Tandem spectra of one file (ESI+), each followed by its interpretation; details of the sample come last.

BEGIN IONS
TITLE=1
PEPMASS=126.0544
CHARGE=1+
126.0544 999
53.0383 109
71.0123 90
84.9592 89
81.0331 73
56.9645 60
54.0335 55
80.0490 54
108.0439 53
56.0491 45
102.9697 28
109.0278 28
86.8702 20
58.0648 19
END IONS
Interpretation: Likely formula C6H7NO2 ([M+H]+, ion C6H8NO2+). tR 479 s. CE 35.
Annotated peaks: 53.0383 C4H5+ loss of C2H3NO2; 54.0335 C3H4N+ loss of C3H4O2; 56.0491 C3H6N+ loss of C3H2O2; 71.0123 C3H3O2+ loss of C3H5N; 80.0490 C5H6N+ loss of CH2O2; 81.0331 C5H5O+ loss of CH3NO; 108.0439 C6H6NO+ loss of H2O; 109.0278 C6H5O2+ loss of NH3; 126.0544 precursor
Ranked candidates for C6H7NO2 [M+H]+: 2-methyl-4H-1,4-oxazepin-5-one, CC1=CNC(=O)C=CO1, p=0.05; 5-hydroxy-2-methyl-3H-pyridin-4-one, CC1=NC=C(O)C(=O)C1, p=0.04; 5-hydroxy-6-methyl-3H-pyridin-4-one, CC1=C(O)C(=O)CC=N1, p=0.03; not listed, p=0.88

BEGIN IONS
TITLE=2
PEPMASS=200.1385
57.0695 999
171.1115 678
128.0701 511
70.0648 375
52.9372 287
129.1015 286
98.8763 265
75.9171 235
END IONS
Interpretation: Tentative composition C9H18N3O2+. The spectrum may be mixed. tR 478 s. CE 35.
Annotated peaks: 57.0695 C4H9+; 70.0648 C4H8N+; 128.0701 C6H10NO2+ loss of C3H8N2; 129.1015 C6H13N2O+ loss of C3H5NO; 171.1115 C8H15N2O2+ loss of CH3N

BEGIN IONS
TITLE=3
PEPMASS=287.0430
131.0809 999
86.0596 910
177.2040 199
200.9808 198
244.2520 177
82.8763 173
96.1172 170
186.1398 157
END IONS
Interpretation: No formula scored well. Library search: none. tR 479 s. CE 35.

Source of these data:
Species: Homo sapiens
Mass spectrometer: Obitrap ID-X Tribrid
Run details: method: HILIC, positive ESI, metabolomics; decomposition stage: Fresh; time: 2-10 days (fresh, pre-placement); clinical group: deceased body donor; material: tibial bone
Study: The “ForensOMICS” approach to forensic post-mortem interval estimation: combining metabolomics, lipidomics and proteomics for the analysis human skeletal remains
